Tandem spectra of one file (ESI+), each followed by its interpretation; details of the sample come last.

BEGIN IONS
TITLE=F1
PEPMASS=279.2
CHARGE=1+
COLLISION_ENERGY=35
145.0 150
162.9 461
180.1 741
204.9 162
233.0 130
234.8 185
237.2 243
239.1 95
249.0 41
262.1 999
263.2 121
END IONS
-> Tentative composition C11H23N2O6+. The call may need more than this one scan. Observed at 22.6 min.

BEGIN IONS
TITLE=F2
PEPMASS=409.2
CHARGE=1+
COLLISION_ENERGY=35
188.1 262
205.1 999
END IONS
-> Tentative composition C22H25N4O4+. The call may need more than this one scan. Confidence 0.63. Observed at 24.8 min.
Structure candidates, most likely first: Tryptophan, NC(Cc1c[nH]c2ccccc12)C(=O)O as [2M+H]+ 0.25 | NCC(=O)NC(Cc1ccccc1)C(=O)NC(Cc1c[nH]c2ccccc12)C(=O)O as [M+H]+ 0.03 | other 0.72

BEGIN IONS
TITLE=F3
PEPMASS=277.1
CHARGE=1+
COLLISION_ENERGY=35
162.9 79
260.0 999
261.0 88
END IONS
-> Ion formula C11H21N2O6+; adduct and structure open. This scan alone may not settle the call. Observed at 19.0 min.

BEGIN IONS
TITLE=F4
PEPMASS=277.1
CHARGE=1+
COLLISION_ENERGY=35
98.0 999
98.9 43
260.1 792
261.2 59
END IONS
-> Ion formula C11H21N2O6+; adduct and structure open. This scan alone may not settle the call. Observed at 19.9 min.

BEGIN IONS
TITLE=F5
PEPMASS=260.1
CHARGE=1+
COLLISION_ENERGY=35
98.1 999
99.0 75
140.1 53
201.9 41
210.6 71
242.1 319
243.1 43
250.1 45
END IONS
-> Tentative composition C11H18NO6+. This ion alone may not settle the call. Observed at 19.6 min.

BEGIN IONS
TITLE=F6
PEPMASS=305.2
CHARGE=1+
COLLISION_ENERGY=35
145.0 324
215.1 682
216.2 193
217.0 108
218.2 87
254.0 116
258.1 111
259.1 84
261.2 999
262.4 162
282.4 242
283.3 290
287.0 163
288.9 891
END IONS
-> Tentative composition C12H26NaO7+. The call may need more than this one scan. Observed at 24.0 min.

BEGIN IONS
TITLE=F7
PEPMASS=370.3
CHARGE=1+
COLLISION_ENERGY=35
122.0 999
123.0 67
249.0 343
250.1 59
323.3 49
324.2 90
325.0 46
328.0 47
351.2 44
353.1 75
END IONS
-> Tentative composition C21H40NO4+. The call may need more than this one scan. Observed at 22.4 min.

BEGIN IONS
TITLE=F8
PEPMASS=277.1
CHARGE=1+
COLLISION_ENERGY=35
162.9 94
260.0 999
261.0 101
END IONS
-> Ion formula C11H21N2O6+; adduct and structure open. This scan alone may not settle the call. Observed at 19.1 min.

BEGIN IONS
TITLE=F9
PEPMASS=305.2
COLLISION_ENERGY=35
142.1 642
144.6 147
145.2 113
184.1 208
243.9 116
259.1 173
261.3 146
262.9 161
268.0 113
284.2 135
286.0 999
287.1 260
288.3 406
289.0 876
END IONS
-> Tentative composition C12H26NaO7+. The call may need more than this one scan. Observed at 25.7 min.

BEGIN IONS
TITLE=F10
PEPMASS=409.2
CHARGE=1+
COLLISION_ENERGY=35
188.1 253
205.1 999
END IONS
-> Tentative composition C22H25N4O4+. The call may need more than this one scan. Confidence 0.82. Observed at 24.6 min.
Structure candidates, most likely first: Tryptophan, NC(Cc1c[nH]c2ccccc12)C(=O)O as [2M+H]+ 0.30 | NCC(=O)NC(Cc1ccccc1)C(=O)NC(Cc1c[nH]c2ccccc12)C(=O)O as [M+H]+ 0.04 | NC(Cc1ccccc1)C(=O)NCC(=O)NC(Cc1c[nH]c2ccccc12)C(=O)O as [M+H]+ 0.03 | other 0.63

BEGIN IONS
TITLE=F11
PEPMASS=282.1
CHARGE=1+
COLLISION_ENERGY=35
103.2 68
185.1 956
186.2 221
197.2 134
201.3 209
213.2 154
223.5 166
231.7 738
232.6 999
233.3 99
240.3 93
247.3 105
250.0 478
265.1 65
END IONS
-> Tentative composition C11H17NNaO6+. This ion alone may not settle the call. Observed at 19.2 min.

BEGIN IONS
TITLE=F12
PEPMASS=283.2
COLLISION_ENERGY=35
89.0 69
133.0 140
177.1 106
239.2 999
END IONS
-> Tentative composition C12H27O7+. The call may need more than this one scan. Observed at 24.4 min.

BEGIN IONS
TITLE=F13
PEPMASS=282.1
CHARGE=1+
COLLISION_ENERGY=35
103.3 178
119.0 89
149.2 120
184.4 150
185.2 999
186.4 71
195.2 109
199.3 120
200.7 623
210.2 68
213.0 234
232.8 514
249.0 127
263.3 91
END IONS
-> Tentative composition C11H17NNaO6+. This ion alone may not settle the call. Observed at 19.9 min.

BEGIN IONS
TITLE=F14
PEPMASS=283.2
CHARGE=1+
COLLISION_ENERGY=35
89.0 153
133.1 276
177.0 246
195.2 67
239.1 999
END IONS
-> [M+H]+ of C12H26O7; best candidate, uncertain: Hexaethylene glycol, OCCOCCOCCOCCOCCOCCO. The call may need more than this one scan. Confidence 0.52. Observed at 24.3 min.
Structure candidates for C12H26O7 [M+H]+, most likely first: Hexaethylene glycol, OCCOCCOCCOCCOCCOCCO 0.52 | other 0.48

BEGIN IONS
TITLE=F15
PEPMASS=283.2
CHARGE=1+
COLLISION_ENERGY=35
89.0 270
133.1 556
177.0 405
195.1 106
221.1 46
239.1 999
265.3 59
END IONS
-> Tentative composition C12H27O7+. The call may need more than this one scan. Observed at 24.2 min.

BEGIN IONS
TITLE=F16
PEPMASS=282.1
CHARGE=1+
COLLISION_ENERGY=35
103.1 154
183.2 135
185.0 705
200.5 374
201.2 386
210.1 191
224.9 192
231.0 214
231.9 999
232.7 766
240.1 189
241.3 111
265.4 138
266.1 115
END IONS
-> Tentative composition C11H17NNaO6+. This ion alone may not settle the call. Observed at 19.0 min.

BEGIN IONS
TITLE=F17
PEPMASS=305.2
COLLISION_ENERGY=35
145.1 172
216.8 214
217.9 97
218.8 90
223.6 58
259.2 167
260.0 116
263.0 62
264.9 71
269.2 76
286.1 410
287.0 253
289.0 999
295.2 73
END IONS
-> Tentative composition C12H26NaO7+. The call may need more than this one scan. Observed at 25.4 min.

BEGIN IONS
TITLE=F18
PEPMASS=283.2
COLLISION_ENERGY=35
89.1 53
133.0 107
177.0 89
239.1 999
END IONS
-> Tentative composition C12H27O7+. The call may need more than this one scan. Observed at 24.5 min.

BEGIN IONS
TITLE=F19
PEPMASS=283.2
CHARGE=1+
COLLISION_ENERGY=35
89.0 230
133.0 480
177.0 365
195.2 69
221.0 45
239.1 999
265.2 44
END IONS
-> Tentative composition C12H27O7+. The call may need more than this one scan. Observed at 24.0 min.

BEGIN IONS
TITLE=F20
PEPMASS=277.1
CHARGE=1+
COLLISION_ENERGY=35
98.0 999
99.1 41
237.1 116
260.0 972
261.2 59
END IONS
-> Ion formula C11H21N2O6+; adduct and structure open. This scan alone may not settle the call. Observed at 19.5 min.

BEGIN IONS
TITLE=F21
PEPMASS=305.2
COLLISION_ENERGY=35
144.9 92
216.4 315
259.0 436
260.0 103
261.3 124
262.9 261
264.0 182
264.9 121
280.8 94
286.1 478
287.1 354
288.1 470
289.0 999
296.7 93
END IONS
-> Tentative composition C12H26NaO7+. The call may need more than this one scan. Observed at 24.6 min.

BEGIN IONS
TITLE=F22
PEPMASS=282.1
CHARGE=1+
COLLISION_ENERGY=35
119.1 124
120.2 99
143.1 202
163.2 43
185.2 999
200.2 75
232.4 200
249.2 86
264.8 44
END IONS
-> Tentative composition C11H17NNaO6+. This ion alone may not settle the call. Observed at 19.8 min.

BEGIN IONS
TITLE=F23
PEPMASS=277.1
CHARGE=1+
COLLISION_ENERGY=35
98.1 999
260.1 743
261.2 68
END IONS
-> Ion formula C11H21N2O6+; adduct and structure open. This scan alone may not settle the call. Confidence 0.96. Observed at 19.6 min.

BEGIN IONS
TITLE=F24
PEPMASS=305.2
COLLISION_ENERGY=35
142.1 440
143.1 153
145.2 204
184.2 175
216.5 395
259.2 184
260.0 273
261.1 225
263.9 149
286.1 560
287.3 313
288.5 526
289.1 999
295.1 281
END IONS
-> Tentative composition C12H26NaO7+. The call may need more than this one scan. Observed at 25.5 min.

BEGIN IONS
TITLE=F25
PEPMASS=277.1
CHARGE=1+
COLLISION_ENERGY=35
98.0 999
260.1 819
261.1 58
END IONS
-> Ion formula C11H21N2O6+; adduct and structure open. This scan alone may not settle the call. Observed at 19.8 min.

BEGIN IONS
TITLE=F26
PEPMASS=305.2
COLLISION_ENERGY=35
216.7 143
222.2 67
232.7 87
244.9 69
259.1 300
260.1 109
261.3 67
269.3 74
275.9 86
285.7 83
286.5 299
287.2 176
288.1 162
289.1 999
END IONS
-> Tentative composition C12H26NaO7+. The call may need more than this one scan. Observed at 25.0 min.

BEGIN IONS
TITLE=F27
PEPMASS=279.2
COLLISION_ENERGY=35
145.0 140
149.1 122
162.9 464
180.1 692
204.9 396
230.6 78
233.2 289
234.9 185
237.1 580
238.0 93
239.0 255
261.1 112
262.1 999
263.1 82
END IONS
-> Tentative composition C11H23N2O6+. The call may need more than this one scan. Observed at 23.1 min.

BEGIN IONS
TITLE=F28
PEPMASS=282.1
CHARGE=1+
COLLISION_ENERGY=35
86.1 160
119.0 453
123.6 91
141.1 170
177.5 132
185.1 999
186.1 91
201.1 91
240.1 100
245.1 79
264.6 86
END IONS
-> Tentative composition C11H17NNaO6+. This ion alone may not settle the call. Observed at 19.7 min.

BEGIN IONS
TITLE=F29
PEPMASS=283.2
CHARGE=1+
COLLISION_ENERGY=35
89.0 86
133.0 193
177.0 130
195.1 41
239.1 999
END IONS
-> Tentative composition C12H27O7+. The call may need more than this one scan. Observed at 24.3 min.

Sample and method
Species named by the depositors: Lotus japonicus
MS platform: LTQ-FT (Thermo Fisher Scientific)
This injection: organism: Lotus japonicus; ecotype: MG-20; tissue: leaf
Study: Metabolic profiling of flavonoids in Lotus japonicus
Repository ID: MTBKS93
